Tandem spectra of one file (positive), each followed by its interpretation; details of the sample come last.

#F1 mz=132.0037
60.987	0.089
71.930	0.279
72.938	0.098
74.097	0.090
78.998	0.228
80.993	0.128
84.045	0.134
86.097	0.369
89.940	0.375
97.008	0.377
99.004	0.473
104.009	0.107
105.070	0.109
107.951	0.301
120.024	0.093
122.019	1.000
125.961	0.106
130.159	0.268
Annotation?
Precursor loses CO to 104.009. Retention time: 2.2 min.

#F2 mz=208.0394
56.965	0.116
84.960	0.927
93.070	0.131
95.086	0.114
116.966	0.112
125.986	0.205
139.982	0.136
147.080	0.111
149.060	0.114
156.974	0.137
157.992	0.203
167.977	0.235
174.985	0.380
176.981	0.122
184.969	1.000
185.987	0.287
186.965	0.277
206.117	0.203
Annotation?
Unknown. Retention time: 2.2 min.

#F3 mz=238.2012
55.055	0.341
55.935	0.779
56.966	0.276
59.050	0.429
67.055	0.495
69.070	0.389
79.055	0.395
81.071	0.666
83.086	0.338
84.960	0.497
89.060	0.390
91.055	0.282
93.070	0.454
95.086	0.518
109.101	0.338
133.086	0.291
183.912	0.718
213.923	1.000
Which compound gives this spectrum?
No confident match or formula. Retention time: 2.2 min.

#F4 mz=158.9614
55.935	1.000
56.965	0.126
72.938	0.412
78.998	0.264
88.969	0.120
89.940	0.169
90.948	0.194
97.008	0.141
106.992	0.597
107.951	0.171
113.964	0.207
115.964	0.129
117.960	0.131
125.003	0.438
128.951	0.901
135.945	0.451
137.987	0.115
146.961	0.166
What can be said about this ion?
Likely inorganic or metal-containing ion. Estimated probability 0.80. Retention time: 2.2 min.

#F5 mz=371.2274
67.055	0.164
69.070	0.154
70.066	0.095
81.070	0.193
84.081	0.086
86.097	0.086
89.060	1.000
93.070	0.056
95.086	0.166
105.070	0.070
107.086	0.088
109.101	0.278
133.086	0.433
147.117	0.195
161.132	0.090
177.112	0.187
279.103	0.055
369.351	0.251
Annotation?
Ion formula probably C16H35O9+. A better scan would help confirm this. Estimated probability 0.89. Retention time: 2.2 min.
Fragment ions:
- 177.112 C8H17O4+ (loss of C8H18O5)
- 161.132 C12H17+
- 147.117 C11H15+
- 133.086 C6H13O3+
- 109.101 C8H13+
- 107.086 C8H11+
- 105.070 C8H9+
- 95.086 C7H11+
- 93.070 C7H9+
- 89.060 C4H9O2+
- 81.070 C6H9+
- 69.070 C5H9+
- 67.055 C5H7+

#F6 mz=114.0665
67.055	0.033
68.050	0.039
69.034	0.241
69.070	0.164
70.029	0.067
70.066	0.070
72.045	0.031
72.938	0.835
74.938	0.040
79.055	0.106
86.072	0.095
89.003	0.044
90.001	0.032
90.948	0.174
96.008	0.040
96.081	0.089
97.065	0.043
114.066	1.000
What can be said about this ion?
Ion formula probably C4H8N3O+. A better scan would help confirm this. Retention time: 2.2 min.

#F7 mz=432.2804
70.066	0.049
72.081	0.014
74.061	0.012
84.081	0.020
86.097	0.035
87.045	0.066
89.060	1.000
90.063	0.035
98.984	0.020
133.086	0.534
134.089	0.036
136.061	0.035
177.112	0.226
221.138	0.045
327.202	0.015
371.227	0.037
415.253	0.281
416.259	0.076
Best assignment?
Likely Nonaethylene glycol, OCCOCCOCCOCCOCCOCCOCCOCCOCCO (C18H38O10, [M+NH4]+). Class: Organooxygen compounds. Estimated probability 0.76. Retention time: 2.2 min.
Fragment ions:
- 415.253 C18H39O10+ (loss of NH3)
- 177.112 C8H17O4+ from *CCOCCOCCOCCO
- 133.086 C6H13O3+ from *CCOCCOCCO
- 89.060 C4H9O2+ from *CCOCCO
- 87.045 C4H7O2+
Chance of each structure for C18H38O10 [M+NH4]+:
- Nonaethylene glycol, OCCOCCOCCOCCOCCOCCOCCOCCOCCO, p=0.76
- not listed, p=0.24

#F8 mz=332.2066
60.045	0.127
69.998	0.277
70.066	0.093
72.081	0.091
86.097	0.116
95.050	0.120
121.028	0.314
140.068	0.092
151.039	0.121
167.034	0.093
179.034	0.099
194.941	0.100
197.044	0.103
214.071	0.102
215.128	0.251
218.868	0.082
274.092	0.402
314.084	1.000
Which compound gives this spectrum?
Low-mass fragments fit 95.050 C6H7O+, 86.097 C5H12N+, 72.081 C4H10N+, 70.066 C4H8N+, 60.045 C2H6NO+. Retention time: 2.2 min.

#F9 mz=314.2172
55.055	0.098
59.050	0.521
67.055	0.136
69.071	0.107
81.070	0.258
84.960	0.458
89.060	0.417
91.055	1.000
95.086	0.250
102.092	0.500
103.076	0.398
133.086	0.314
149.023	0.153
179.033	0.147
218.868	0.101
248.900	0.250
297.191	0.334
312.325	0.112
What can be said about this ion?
Ion formula probably C13H32NO7+. This spectrum alone may not be enough to confirm it. Estimated probability 0.54. Retention time: 2.2 min.
Fragment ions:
- 297.191 C13H29O7+ (loss of NH3)
- 133.086 C6H13O3+ (loss of C7H19NO4)
- 103.076 C5H11O2+
- 95.086 C7H11+
- 91.055 C7H7+
- 89.060 C4H9O2+
- 81.070 C6H9+
- 69.071 C5H9+
- 67.055 C5H7+
- 59.050 C3H7O+
- 55.055 C4H7+

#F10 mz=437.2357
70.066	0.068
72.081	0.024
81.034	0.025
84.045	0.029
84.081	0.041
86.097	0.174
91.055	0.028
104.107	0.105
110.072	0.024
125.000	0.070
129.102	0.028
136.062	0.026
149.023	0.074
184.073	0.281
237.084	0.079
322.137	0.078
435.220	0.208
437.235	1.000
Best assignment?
Low-mass fragments fit 110.072 C5H8N3+, 104.107 C5H14NO+, 91.055 C7H7+, 86.097 C5H12N+, 84.081 C5H10N+, 84.045 C4H6NO+, 81.034 C5H5O+, 72.081 C4H10N+, 70.066 C4H8N+. Commonly read as 104.107 (choline), 70.066 (proline immonium), though other structures fit. Retention time: 2.2 min.

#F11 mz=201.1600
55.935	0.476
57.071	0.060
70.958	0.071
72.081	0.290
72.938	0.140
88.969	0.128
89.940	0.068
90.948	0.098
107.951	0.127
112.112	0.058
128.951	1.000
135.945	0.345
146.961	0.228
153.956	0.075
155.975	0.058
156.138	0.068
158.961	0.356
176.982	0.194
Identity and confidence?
Ion formula probably C10H21N2O2+. Some main peaks are unassigned, so the spectrum may be mixed. Retention time: 2.2 min.

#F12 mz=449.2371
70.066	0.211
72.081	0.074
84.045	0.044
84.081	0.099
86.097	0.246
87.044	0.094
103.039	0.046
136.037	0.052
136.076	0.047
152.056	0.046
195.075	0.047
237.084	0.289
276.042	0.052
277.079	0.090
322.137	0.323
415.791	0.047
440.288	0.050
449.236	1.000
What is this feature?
Low-mass fragments fit 103.039 C4H7O3+, 87.044 C4H7O2+, 86.097 C5H12N+, 84.081 C5H10N+, 84.045 C4H6NO+, 72.081 C4H10N+, 70.066 C4H8N+. Commonly read as 86.097 (leucine or isoleucine immonium), 84.081 (lysine or pipecolate immonium), 70.066 (proline immonium), though other structures fit. Retention time: 2.2 min.

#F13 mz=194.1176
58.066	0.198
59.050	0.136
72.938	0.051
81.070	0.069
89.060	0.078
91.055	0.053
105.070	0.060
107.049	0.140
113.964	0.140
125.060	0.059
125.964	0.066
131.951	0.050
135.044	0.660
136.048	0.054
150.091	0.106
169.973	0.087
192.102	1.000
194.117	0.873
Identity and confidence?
Likely formula C11H15NO2 ([M+H]+, ion C11H16NO2+). Estimated probability 0.80. Retention time: 2.2 min.
Fragment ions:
- 194.117 C11H16NO2+ precursor
- 150.091 C9H12NO+ (loss of C2H4O)
- 135.044 C8H7O2+ (loss of C3H9N)
- 125.060 C7H9O2+ (loss of C4H7N)
- 107.049 C7H7O+ (loss of C4H9NO)
- 105.070 C8H9+ (loss of C3H7NO2)
- 91.055 C7H7+ (loss of C4H9NO2)
- 81.070 C6H9+ (loss of C5H7NO2)
- 59.050 C3H7O+ (loss of C8H9NO)
- 58.066 C3H8N+ (loss of C8H8O2)

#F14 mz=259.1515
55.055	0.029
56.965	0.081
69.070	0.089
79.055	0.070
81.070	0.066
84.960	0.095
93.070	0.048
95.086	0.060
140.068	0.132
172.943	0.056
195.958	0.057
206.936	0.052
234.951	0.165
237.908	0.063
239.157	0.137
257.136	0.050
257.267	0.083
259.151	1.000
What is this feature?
Low-mass fragments fit 95.086 C7H11+, 93.070 C7H9+, 81.070 C6H9+, 79.055 C6H7+, 69.070 C5H9+, 55.055 C4H7+. Retention time: 2.2 min.

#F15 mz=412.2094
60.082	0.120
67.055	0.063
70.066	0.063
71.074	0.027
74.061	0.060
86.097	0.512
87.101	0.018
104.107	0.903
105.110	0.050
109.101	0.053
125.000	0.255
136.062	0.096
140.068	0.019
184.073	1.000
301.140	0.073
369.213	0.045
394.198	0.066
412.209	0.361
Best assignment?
Tentatively the lipid LPC 9:1;O (C17H34NO8P, [M+H]+). Estimated probability 0.75. Retention time: 2.2 min.
Fragment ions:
- 412.209 C17H35NO8P+ precursor
- 184.073 C5H15NO4P+
- 125.000 C2H6O4P+
- 109.101 C8H13+
- 104.107 C5H14NO+
- 86.097 C5H12N+
- 74.061 C3H8NO+
- 70.066 C4H8N+
- 67.055 C5H7+
- 60.082 C3H10N+

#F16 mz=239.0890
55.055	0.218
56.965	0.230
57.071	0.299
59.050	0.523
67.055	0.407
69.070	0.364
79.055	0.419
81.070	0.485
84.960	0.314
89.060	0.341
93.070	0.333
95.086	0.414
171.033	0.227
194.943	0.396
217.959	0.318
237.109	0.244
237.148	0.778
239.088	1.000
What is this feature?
Likely formula C10H16O5 ([M+Na]+, ion C10H16NaO5+). Another ion of the same compound would help confirm this. Estimated probability 0.81. Retention time: 2.2 min.
Fragment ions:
- 239.088 C10H16NaO5+ precursor
- 95.086 C7H11+ (loss of C3H5NaO5)
- 93.070 C7H9+ (loss of C3H7NaO5)
- 89.060 C4H9O2+ (loss of C6H7NaO3)
- 81.070 C6H9+ (loss of C4H7NaO5)
- 79.055 C6H7+ (loss of C4H9NaO5)
- 69.070 C5H9+ (loss of C5H7NaO5)
- 67.055 C5H7+ (loss of C5H9NaO5)
- 59.050 C3H7O+ (loss of C7H9NaO4)
- 57.071 C4H9+ (loss of C6H7NaO5)
- 55.055 C4H7+ (loss of C6H9NaO5)

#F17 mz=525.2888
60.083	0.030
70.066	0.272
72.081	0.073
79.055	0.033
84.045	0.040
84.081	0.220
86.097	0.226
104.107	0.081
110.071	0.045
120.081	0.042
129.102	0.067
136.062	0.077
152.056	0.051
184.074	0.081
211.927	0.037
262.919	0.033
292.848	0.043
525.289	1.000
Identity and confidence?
Low-mass fragments fit 120.081 C8H10N+, 110.071 C5H8N3+, 104.107 C5H14NO+, 86.097 C5H12N+, 84.081 C5H10N+, 84.045 C4H6NO+, 79.055 C6H7+, 72.081 C4H10N+, 70.066 C4H8N+. Commonly read as 120.081 (phenylalanine immonium), 110.071 (histidine immonium), 104.107 (choline), though other structures fit. Retention time: 2.2 min.

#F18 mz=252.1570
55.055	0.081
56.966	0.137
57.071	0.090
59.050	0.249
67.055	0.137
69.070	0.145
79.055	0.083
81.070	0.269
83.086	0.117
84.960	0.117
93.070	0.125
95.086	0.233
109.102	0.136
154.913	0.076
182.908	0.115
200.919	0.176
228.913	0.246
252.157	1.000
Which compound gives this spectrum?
Ion formula probably C12H23NNaO3+. Another ion of the same compound would help confirm this. Estimated probability 0.79. Retention time: 2.3 min.
Fragment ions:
- 252.157 C12H23NNaO3+ precursor
- 109.102 C8H13+ (loss of C4H10NNaO3)
- 95.086 C7H11+ (loss of C5H12NNaO3)
- 93.070 C7H9+ (loss of C5H14NNaO3)
- 83.086 C6H11+ (loss of C6H12NNaO3)
- 81.070 C6H9+ (loss of C6H14NNaO3)
- 79.055 C6H7+ (loss of C6H16NNaO3)
- 69.070 C5H9+ (loss of C7H14NNaO3)
- 67.055 C5H7+ (loss of C7H16NNaO3)
- 59.050 C3H7O+ (loss of C9H16NNaO2)
- 57.071 C4H9+ (loss of C8H14NNaO3)
- 55.055 C4H7+ (loss of C8H16NNaO3)

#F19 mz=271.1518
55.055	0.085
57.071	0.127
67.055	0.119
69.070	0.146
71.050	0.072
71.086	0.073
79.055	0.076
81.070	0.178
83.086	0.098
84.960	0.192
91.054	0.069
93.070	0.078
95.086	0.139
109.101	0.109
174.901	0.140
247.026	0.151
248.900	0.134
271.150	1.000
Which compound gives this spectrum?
Low-mass fragments fit 109.101 C8H13+, 95.086 C7H11+, 93.070 C7H9+, 91.054 C7H7+, 83.086 C6H11+, 81.070 C6H9+, 79.055 C6H7+, 71.086 C5H11+, 71.050 C4H7O+, 69.070 C5H9+, 67.055 C5H7+, 57.071 C4H9+, 55.055 C4H7+. Commonly read as 91.054 (benzyl or tropylium), though other structures fit. Retention time: 2.3 min.

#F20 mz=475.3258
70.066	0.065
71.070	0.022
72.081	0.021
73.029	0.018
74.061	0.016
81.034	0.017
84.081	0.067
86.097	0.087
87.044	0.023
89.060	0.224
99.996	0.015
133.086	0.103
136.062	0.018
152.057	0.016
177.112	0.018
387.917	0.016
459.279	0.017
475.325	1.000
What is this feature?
Low-mass fragments fit 89.060 C4H9O2+, 87.044 C4H7O2+, 86.097 C5H12N+, 84.081 C5H10N+, 81.034 C5H5O+, 74.061 C3H8NO+, 73.029 C3H5O2+, 72.081 C4H10N+, 70.066 C4H8N+. Commonly read as 89.060 (polyethylene glycol unit), 86.097 (leucine or isoleucine immonium), 84.081 (lysine or pipecolate immonium), though other structures fit. Retention time: 2.3 min.

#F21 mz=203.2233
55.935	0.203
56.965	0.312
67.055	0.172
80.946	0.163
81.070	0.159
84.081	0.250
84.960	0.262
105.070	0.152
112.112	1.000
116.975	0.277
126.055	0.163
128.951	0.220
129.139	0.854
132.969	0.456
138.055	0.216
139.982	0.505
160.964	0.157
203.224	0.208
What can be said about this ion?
Ion formula probably C10H27N4+. Some main peaks are unassigned, so the spectrum may be mixed. Retention time: 2.3 min.

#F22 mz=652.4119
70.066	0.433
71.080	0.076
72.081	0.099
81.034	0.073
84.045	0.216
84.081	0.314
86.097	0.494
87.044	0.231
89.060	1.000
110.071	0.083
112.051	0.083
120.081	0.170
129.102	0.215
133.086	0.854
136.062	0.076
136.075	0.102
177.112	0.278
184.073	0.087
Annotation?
Ion formula probably C28H62NO15+. This spectrum alone may not be enough to confirm it. Estimated probability 0.57. Retention time: 2.3 min.
Fragment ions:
- 177.112 C8H17O4+
- 133.086 C6H13O3+
- 89.060 C4H9O2+
- 87.044 C4H7O2+
- 81.034 C5H5O+

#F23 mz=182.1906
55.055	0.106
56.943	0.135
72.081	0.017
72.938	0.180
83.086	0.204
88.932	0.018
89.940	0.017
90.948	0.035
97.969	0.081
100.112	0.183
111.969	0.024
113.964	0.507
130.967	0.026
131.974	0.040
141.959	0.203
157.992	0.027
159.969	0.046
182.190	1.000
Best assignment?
Composition C12H24N+; not identified further. A better scan would help confirm this. Retention time: 2.3 min.

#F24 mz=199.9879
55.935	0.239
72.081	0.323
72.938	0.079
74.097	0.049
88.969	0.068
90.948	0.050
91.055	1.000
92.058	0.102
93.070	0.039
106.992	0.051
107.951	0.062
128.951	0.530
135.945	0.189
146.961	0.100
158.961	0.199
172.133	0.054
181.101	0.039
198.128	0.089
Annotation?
Probably not a sample metabolite as such: iron adduct ion, FeC5H8N2O3+. Estimated probability 0.96. Retention time: 2.3 min.

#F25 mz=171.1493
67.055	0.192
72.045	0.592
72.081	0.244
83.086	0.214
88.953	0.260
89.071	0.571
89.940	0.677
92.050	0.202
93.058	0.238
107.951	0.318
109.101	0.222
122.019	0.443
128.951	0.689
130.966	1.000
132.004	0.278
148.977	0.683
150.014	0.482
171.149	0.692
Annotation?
Ion formula probably C9H19N2O+. A better scan would help confirm this. Some main peaks are unassigned, so the spectrum may be mixed. Retention time: 2.3 min.

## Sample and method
Organism: Mus musculus
MS platform: Q Exactive
Study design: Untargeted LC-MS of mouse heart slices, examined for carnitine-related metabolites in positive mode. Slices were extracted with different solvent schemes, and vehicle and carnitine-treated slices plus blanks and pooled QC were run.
Run details: extract: methanol-water (1:1); material: heart slices; method: C8 column, positive mode, Q Exactive; latitude and longitude as deposited: 35.19 N, 97.44 W
Dataset: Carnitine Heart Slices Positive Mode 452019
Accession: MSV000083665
